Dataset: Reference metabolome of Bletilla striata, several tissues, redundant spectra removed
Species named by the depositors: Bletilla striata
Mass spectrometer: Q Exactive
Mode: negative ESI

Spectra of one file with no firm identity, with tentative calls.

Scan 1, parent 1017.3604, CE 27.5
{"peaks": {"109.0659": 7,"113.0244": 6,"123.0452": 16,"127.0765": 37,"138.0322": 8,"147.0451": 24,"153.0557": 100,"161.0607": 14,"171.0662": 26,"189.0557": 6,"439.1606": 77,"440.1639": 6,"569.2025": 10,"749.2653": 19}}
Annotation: Tentatively CC(C)CC(CC(=O)OCc1ccc(OC2OC(CO)C(O)C(O)C2O)cc1)(OC1OC(COC(=O)C=Cc2ccccc2)C(O)C(O)C1O)C(=O)OCc1ccc(OC2OC(CO)C(O)C(O)C2O)cc1 or a related isomer (C49H62O23, [M-H]-). Likely class: Organooxygen compounds.
Structure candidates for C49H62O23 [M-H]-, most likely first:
- CC(C)CC(CC(=O)OCc1ccc(OC2OC(CO)C(O)C(O)C2O)cc1)(OC1OC(COC(=O)C=Cc2ccccc2)C(O)C(O)C1O)C(=O)OCc1ccc(OC2OC(CO)C(O)C(O)C2O)cc1 0.26
- CC(C)CC(CC(=O)OCc1ccc(OC2OC(CO)C(O)C(O)C2O)cc1)(OC1OC(CO)C(OC(=O)C=Cc2ccccc2)C(O)C1O)C(=O)OCc1ccc(OC2OC(CO)C(O)C(O)C2O)cc1 0.11
- CC(C)CC(CC(=O)OCc1ccc(OC2OC(CO)C(O)C(O)C2O)cc1)(OC1OC(CO)C(O)C(OC(=O)C=Cc2ccccc2)C1O)C(=O)OCc1ccc(OC2OC(CO)C(O)C(O)C2O)cc1 0.04
- not listed 0.59
Assigned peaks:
- 109.0659 C7H9O-
- 113.0244 C5H5O3-
- 123.0452 C7H7O2-
- 127.0765 C7H11O2-
- 147.0451 C9H7O2-
- 153.0557 C8H9O3-
- 161.0607 C10H9O2-
- 171.0662 C8H11O4-
- 189.0557 C11H9O3-

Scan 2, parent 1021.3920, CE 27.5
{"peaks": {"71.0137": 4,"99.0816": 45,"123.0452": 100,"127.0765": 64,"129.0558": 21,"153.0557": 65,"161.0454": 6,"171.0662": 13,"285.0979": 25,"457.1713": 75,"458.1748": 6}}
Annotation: Low-mass fragments fit 153.0557 C8H9O3-, 129.0558 C6H9O3-, 127.0765 C7H11O2-, 123.0452 C7H7O2-, 99.0816 C6H11O-.

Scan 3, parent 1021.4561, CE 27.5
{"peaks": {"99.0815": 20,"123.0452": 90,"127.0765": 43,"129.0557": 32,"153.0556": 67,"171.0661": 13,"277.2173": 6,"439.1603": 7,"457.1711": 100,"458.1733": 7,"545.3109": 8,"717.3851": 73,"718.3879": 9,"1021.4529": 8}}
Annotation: Low-mass fragments fit 129.0557 C6H9O3-, 127.0765 C7H11O2-, 123.0452 C7H7O2-, 99.0815 C6H11O-.

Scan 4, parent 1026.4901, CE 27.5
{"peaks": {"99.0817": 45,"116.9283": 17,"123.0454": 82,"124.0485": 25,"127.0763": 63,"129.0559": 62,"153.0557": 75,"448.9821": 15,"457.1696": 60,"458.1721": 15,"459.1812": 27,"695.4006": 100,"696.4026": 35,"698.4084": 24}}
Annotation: Low-mass fragments fit 153.0557 C8H9O3-, 129.0559 C6H9O3-, 123.0454 C7H7O2-, 99.0817 C6H11O-.

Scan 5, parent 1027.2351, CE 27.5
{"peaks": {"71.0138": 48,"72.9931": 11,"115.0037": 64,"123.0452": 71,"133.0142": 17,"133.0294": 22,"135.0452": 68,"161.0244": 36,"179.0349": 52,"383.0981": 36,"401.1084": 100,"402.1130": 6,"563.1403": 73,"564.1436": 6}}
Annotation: Low-mass fragments fit 123.0452 C7H7O2-, 115.0037 C4H3O4-, 72.9931 C2HO3-, 71.0138 C3H3O2-.

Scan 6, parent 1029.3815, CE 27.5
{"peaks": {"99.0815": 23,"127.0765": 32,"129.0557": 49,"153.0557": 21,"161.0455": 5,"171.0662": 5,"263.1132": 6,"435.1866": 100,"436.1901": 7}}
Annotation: Low-mass fragments fit 153.0557 C8H9O3-, 129.0557 C6H9O3-, 127.0765 C7H11O2-, 99.0815 C6H11O-.

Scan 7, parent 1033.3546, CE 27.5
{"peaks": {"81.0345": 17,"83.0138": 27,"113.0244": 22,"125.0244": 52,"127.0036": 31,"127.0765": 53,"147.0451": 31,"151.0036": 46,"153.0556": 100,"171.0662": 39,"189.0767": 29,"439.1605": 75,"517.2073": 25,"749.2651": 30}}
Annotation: Ion C49H61O24-, likely [M-H]- of C49H62O24; structure open.
Structure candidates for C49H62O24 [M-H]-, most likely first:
- CC(C)CC(CC(=O)OCc1ccc(OC2OC(CO)C(O)C(O)C2O)cc1)(OC1OC(CO)C(O)C(O)C1OC(=O)C=Cc1ccc(O)cc1)C(=O)OCc1ccc(OC2OC(CO)C(O)C(O)C2O)cc1 0.31
- not listed 0.69
Assigned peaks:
- 81.0345 C5H5O-
- 83.0138 C4H3O2-
- 113.0244 C5H5O3-
- 125.0244 C6H5O3-
- 127.0036 C5H3O4-
- 127.0765 C7H11O2-
- 147.0451 C9H7O2-
- 153.0556 C8H9O3-
- 171.0662 C8H11O4-
- 189.0767 C8H13O5-

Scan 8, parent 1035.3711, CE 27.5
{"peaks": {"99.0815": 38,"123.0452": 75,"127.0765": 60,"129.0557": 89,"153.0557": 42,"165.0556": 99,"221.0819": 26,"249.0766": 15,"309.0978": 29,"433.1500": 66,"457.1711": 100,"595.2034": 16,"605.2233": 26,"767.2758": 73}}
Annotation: Low-mass fragments fit 129.0557 C6H9O3-, 127.0765 C7H11O2-, 123.0452 C7H7O2-, 99.0815 C6H11O-.

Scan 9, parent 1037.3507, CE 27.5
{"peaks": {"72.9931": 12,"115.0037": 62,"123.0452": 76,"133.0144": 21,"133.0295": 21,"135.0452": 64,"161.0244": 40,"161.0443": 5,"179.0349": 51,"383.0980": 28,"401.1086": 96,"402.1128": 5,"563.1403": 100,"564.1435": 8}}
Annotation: Low-mass fragments fit 123.0452 C7H7O2-, 115.0037 C4H3O4-, 72.9931 C2HO3-.

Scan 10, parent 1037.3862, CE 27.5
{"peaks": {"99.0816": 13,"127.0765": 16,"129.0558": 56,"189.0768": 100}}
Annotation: Low-mass fragments fit 129.0558 C6H9O3-, 127.0765 C7H11O2-, 99.0816 C6H11O-.

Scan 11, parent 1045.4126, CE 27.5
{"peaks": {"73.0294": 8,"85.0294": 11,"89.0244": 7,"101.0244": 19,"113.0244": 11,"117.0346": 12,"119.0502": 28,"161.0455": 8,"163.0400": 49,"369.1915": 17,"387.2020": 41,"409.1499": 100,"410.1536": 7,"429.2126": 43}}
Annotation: Low-mass fragments fit 119.0502 C8H7O-, 117.0346 C8H5O-, 113.0244 C5H5O3-, 101.0244 C4H5O3-, 89.0244 C3H5O3-, 85.0294 C4H5O2-, 73.0294 C3H5O2-.

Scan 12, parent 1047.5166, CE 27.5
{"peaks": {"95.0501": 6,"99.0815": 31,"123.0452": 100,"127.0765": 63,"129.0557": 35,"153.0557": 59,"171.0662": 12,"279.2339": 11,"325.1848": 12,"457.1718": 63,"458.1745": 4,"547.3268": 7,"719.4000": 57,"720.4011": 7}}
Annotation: Best ion formula, uncertain: C54H79O20-.
Assigned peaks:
- 95.0501 C6H7O-
- 99.0815 C6H11O-
- 123.0452 C7H7O2-
- 127.0765 C7H11O2-
- 129.0557 C6H9O3-
- 153.0557 C8H9O3-
- 171.0662 C8H11O4-
- 279.2339 C18H31O2-
- 457.1718 C21H29O11-

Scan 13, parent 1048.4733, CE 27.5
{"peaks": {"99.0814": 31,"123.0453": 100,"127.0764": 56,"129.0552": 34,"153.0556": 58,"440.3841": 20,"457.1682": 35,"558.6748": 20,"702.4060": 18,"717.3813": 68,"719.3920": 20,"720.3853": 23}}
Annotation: Low-mass fragments fit 127.0764 C7H11O2-, 123.0453 C7H7O2-, 99.0814 C6H11O-.

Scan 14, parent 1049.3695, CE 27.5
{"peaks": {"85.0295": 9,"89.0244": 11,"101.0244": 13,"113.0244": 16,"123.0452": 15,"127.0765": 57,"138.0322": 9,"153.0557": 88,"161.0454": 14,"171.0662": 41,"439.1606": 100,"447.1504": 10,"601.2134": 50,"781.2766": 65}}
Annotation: Ion C46H65O27-, likely [M-H]- of C46H66O27; structure open. Likely class: Organooxygen compounds.
Assigned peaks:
- 85.0295 C4H5O2-
- 89.0244 C3H5O3-
- 101.0244 C4H5O3-
- 113.0244 C5H5O3-
- 123.0452 C7H7O2-
- 127.0765 C7H11O2-
- 153.0557 C8H9O3-
- 161.0454 C6H9O5-
- 171.0662 C8H11O4-

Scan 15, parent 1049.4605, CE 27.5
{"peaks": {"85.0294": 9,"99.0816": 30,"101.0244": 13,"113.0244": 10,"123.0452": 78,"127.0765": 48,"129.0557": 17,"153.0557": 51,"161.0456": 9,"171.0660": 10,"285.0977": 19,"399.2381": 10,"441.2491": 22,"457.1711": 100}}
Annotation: Low-mass fragments fit 129.0557 C6H9O3-, 127.0765 C7H11O2-, 123.0452 C7H7O2-, 113.0244 C5H5O3-, 101.0244 C4H5O3-, 99.0816 C6H11O-, 85.0294 C4H5O2-.
